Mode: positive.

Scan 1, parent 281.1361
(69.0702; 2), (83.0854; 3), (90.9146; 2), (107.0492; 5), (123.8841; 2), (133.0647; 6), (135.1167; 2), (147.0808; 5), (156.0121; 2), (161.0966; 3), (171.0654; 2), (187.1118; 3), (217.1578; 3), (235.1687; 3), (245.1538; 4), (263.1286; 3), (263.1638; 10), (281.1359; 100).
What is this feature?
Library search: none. No formula scored well. Low-mass fragments fit 171.0654 C8H11O4+, 135.1167 C10H15+, 83.0854 C6H11+, 69.0702 C5H9+. Elutes at 11.7 min.

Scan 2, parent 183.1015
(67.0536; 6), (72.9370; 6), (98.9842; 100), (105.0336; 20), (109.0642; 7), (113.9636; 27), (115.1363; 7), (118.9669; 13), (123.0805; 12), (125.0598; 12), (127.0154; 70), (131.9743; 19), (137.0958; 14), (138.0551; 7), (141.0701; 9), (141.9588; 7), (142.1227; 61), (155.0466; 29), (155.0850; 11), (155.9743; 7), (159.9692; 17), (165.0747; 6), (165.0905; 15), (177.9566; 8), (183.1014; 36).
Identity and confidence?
Best ion formula, uncertain: C10H15O3+. Much of the strong signal is not assigned to this ion. Elutes at 11.7 min.

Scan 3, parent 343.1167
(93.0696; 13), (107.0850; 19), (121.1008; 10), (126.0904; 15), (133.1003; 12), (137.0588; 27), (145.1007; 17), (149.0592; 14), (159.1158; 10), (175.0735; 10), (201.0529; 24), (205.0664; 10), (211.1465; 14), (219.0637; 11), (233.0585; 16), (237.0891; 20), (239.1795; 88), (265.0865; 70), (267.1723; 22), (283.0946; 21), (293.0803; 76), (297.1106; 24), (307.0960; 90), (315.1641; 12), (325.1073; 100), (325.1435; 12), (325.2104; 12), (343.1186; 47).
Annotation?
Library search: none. No formula scored well. Neutral losses: H2O to 325.1073, 2 H2O to 307.0960, CH2O2 to 297.1106, C2H4O2 to 283.0946. Low-mass fragments fit 145.1007 C11H13+, 121.1008 C9H13+, 107.0850 C8H11+, 93.0696 C7H9+. Elutes at 11.8 min.

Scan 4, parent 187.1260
(55.0545; 6) C4H7+, (83.0854; 17) C6H11+, (88.0215; 100) C3H6NS+, (95.0854; 6) C7H11+, (118.1215; 5), (127.0947; 13), (131.0854; 11), (142.0687; 6) C7H12NS+, (145.1013; 20), (145.1340; 7), (159.0811; 6), (159.1165; 15), (169.1012; 6), (187.1265; 95) C9H19N2S+ (precursor).
Best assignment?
[M+H]+ of C9H18N2S; best candidate, uncertain: 3-cyclohexyl-1,1-dimethylthiourea, CN(C)C(=S)NC1CCCCC1. Elutes at 11.8 min.
Structure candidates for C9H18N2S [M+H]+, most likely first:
- 0.53 3-cyclohexyl-1,1-dimethylthiourea, CN(C)C(=S)NC1CCCCC1
- 0.47 none of these

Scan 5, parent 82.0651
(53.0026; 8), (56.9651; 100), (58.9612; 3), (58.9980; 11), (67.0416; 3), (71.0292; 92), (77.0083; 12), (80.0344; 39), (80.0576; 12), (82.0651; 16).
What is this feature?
The ion is C5H8N+. This ion alone may not settle the call. Much of the strong signal is not assigned to this ion. Elutes at 11.8 min.

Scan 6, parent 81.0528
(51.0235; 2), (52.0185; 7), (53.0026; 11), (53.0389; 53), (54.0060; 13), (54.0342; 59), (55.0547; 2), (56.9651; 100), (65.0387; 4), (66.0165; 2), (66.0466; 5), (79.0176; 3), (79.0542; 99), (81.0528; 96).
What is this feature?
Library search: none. No formula scored well. Elutes at 11.8 min.

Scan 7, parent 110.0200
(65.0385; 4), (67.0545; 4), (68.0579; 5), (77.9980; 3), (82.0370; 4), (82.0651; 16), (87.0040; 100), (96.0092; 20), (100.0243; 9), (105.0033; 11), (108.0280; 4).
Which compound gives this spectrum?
Reads as magnesium adduct ion (MgC2H4N3O+). A better scan would help confirm this. Elutes at 11.8 min.

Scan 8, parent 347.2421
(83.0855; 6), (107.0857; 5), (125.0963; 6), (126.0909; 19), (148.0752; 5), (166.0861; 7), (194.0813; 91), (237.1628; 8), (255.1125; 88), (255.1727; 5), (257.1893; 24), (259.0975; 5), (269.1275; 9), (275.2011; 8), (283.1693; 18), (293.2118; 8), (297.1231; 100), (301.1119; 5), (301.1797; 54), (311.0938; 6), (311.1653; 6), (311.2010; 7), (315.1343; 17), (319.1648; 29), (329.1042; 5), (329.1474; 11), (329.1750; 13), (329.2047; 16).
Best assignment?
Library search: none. No formula scored well. Low-mass fragments fit 126.0909 C7H12NO+, 125.0963 C8H13O+, 107.0857 C8H11+, 83.0855 C6H11+. Elutes at 11.8 min.

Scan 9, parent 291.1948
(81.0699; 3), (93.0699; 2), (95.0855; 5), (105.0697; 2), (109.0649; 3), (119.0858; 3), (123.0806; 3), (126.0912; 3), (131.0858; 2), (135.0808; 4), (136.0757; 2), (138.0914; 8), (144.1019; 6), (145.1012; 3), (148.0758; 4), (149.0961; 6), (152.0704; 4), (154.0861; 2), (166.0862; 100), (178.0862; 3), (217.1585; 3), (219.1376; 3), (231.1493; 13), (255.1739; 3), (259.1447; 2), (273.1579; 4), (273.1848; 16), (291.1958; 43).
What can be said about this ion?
Best ion formula, uncertain: C18H27O3+. A better scan would help confirm this. Much of the strong signal is not assigned to this ion. Elutes at 11.8 min.

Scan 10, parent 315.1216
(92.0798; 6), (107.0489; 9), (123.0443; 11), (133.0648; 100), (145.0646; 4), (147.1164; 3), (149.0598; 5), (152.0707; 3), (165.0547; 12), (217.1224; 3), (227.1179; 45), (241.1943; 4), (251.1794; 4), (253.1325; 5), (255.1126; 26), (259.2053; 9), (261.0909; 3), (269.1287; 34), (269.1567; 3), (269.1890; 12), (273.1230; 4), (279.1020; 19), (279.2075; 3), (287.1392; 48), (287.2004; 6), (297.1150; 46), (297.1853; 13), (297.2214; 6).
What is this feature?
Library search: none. No formula scored well. Low-mass fragments fit 123.0443 C7H7O2+, 107.0489 C7H7O+. Elutes at 11.8 min.

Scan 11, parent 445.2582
(99.0439; 16) C5H7O2+, (127.0753; 9) C7H11O2+, (137.0598; 12) C8H9O2+, (189.0904; 9) C12H13O2+, (191.1069; 11) C12H15O2+, (211.1110; 10) C15H15O+, (213.1278; 10) C15H17O+, (225.1275; 12) C16H17O+, (227.1428; 41) C16H19O+, (265.1581; 14) C19H21O+, (279.1751; 8) C20H23O+, (283.1687; 10) C19H23O2+, (307.1690; 62), (321.1846; 14), (325.1796; 61) C21H25O3+, (339.1949; 19) C22H27O3+, (343.1900; 35) C21H27O4+, (349.1788; 17) C23H25O3+, (363.2317; 12) C25H31O2+, (367.1892; 29) C23H27O4+, (367.2281; 12), (381.2419; 15) C25H33O3+, (385.1922; 17), (385.2435; 20), (391.2254; 21) C26H31O3+, (409.2358; 31) C26H33O4+, (427.2446; 34), (445.2582; 100) C26H37O6+ (precursor).
Best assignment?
Best ion formula, uncertain: C26H37O6+. Elutes at 11.8 min.

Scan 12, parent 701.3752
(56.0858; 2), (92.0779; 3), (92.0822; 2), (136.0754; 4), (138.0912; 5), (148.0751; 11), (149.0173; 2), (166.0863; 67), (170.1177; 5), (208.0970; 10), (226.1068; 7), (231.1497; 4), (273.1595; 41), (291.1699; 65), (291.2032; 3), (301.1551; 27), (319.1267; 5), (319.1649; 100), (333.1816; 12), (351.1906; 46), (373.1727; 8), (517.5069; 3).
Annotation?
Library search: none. Ranked ion formulas (unconfirmed): C36H53N4O10+ (score 0.09, explains 94%). Low-mass fragments fit 170.1177 C9H16NO2+. Elutes at 11.9 min.

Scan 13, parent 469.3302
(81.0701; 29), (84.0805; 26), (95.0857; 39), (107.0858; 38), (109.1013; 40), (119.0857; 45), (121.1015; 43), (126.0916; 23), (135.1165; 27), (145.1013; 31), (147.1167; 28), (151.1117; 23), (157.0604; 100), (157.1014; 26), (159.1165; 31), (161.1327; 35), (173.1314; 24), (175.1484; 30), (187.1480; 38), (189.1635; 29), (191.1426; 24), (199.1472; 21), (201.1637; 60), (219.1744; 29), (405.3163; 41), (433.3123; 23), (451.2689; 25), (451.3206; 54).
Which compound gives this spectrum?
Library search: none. No formula scored well. Neutral losses: H2O to 451.3206. Low-mass fragments fit 161.1327 C12H17+, 159.1165 C12H15+, 157.1014 C12H13+, 157.0604 C6H9N2O3+, 151.1117 C10H15O+, 147.1167 C11H15+, 145.1013 C11H13+, 135.1165 C10H15+, 126.0916 C7H12NO+, 121.1015 C9H13+, 119.0857 C9H11+, 109.1013 C8H13+, 107.0858 C8H11+, 95.0857 C7H11+, 84.0805 C5H10N+, 81.0701 C6H9+. Elutes at 11.9 min.

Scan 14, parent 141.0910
(53.0389; 17) C4H5+, (55.0545; 19) C4H7+, (57.0338; 16) C3H5O+, (57.0702; 41) C4H9+, (67.0543; 21) C5H7+, (67.9350; 15), (71.0492; 19) C4H7O+, (76.9317; 11), (80.8787; 10), (81.0334; 65) C5H5O+, (81.0698; 62) C6H9+, (85.0282; 25) C4H5O2+, (85.0647; 35) C5H9O+, (95.0602; 16), (95.0854; 85) C7H11+, (99.0444; 14) C5H7O2+, (100.0241; 73), (109.0284; 100), (113.0596; 33) C6H9O2+, (113.0960; 15) C7H13O+, (118.0348; 38), (118.9675; 21), (123.0541; 12), (123.0804; 18) C8H11O+, (141.0910; 40) C8H13O2+ (precursor).
Best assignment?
The ion is C8H13O2+. Elutes at 11.9 min.
Structure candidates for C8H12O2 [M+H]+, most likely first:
- 0.11 5-(2-methylpropyl)-3H-furan-2-one, CC(C)CC1=CCC(=O)O1
- 0.09 5-butylfuran-3-one, CCCCC1=CC(=O)CO1
- 0.07 5-butyl-3H-furan-2-one, CCCCC1=CCC(=O)O1
- 0.73 none of these

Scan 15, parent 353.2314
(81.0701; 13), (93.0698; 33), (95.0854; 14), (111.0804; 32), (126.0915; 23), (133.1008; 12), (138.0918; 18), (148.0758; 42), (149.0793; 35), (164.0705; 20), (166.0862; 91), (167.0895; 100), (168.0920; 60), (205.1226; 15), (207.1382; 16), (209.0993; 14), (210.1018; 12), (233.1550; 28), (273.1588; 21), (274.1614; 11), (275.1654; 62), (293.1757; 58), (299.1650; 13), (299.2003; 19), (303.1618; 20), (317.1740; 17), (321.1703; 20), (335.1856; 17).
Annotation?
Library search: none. No formula scored well. Neutral losses: 3 H2O to 299.2003. Low-mass fragments fit 138.0918 C8H12NO+, 133.1008 C10H13+, 126.0915 C7H12NO+, 111.0804 C7H11O+, 95.0854 C7H11+, 93.0698 C7H9+, 81.0701 C6H9+. Elutes at 11.9 min.

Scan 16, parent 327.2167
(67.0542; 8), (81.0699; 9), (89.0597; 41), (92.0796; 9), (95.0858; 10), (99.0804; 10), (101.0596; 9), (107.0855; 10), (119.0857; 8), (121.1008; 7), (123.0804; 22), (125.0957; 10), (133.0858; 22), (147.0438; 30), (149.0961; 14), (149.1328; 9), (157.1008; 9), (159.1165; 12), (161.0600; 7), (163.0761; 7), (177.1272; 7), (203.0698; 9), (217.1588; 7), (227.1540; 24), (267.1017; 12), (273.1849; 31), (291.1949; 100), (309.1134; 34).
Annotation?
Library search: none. No formula scored well. Neutral losses: 2 H2O to 291.1949, 3 H2O to 273.1849. Low-mass fragments fit 149.1328 C11H17+, 149.0961 C10H13O+, 133.0858 C6H13O3+, 125.0957 C8H13O+, 123.0804 C8H11O+, 121.1008 C9H13+, 119.0857 C9H11+, 107.0855 C8H11+, 101.0596 C5H9O2+, 99.0804 C6H11O+, 95.0858 C7H11+, 89.0597 C4H9O2+, 81.0699 C6H9+, 67.0542 C5H7+. Elutes at 11.9 min.

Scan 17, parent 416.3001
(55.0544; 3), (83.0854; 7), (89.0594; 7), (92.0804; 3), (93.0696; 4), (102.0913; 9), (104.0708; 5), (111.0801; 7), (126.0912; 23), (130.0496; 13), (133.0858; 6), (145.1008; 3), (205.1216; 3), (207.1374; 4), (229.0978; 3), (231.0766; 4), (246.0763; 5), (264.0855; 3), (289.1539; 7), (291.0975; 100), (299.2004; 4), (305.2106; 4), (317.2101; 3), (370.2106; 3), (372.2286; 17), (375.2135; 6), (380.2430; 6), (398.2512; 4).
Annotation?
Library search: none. No formula scored well. Low-mass fragments fit 133.0858 C6H13O3+, 130.0496 C5H8NO3+, 126.0912 C7H12NO+, 111.0801 C7H11O+, 102.0913 C5H12NO+, 89.0594 C4H9O2+, 83.0854 C6H11+. Elutes at 11.9 min.

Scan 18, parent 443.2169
(63.0368; 1), (70.0366; 2), (71.0972; 2), (92.0791; 6), (121.0283; 100) C7H5O2+, (123.1599; 2), (126.0914; 5) C7H12NO+, (127.8821; 2), (136.0754; 2), (137.0597; 8) C8H9O2+, (141.1670; 2), (148.0764; 3), (149.0955; 2), (166.0864; 29) C9H12NO2+, (231.1487; 21) C14H19N2O+, (234.9282; 2), (249.2790; 2), (259.0868; 2), (273.1591; 36) C16H21N2O2+, (277.0955; 3), (291.1700; 53) C16H23N2O3+, (411.1917; 7) C23H27N2O5+.
Identity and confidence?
Best ion formula, uncertain: C24H31N2O6+. Elutes at 11.9 min.

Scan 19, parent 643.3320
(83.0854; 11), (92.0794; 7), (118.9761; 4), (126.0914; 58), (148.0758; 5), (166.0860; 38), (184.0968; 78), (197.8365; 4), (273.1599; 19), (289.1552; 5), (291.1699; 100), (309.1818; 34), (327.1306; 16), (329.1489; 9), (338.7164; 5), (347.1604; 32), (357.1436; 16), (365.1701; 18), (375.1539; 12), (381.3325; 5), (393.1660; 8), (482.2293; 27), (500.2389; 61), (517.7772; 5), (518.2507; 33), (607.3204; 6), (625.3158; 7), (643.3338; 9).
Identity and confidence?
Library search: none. No formula scored well. Low-mass fragments fit 126.0914 C7H12NO+, 83.0854 C6H11+. Elutes at 11.9 min.

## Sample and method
Species: Homo sapiens
Method: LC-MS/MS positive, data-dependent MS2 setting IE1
Material: stool
Extract: lyophilized
Treatment: vegan diet
Study: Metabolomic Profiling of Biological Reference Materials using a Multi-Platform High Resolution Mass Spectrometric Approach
Keywords: Metabolomics, Biofluid
